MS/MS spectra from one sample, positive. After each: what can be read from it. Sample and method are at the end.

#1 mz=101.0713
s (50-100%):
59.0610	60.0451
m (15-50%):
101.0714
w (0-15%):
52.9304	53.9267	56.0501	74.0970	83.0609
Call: Best ion formula, uncertain: C4H9N2O+. Estimated probability 0.88. RT = 23.6 min.
Peak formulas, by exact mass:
56.0501: C3H6N+
59.0610: C2H7N2+
60.0451: C2H6NO+
83.0609: C4H7N2+
101.0714: C4H9N2O+ (precursor)

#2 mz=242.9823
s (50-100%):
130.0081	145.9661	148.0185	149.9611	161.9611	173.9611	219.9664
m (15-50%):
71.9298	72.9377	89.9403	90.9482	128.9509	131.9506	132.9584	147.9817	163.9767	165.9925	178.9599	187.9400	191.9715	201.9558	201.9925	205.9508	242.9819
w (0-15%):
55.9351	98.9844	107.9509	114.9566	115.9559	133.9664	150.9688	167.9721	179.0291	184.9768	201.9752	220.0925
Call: Likely inorganic or metal-containing ion. Estimated probability 0.65. RT = 23.8 min

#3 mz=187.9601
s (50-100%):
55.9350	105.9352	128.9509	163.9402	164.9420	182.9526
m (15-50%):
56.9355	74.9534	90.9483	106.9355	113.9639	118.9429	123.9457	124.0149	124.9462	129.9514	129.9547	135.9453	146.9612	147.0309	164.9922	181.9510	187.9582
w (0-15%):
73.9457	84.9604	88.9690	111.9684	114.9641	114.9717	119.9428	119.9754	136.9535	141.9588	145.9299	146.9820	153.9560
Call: Likely inorganic or metal-containing ion. Estimated probability 0.80. RT = 23.7 min

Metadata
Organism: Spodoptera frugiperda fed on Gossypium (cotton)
MS platform: Q Exactive
Preparation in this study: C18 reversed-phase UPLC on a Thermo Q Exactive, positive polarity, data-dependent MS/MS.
Material: larval midgut content
Method: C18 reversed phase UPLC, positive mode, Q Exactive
Project: Massive Cotton pos gutcontent faeces
MassIVE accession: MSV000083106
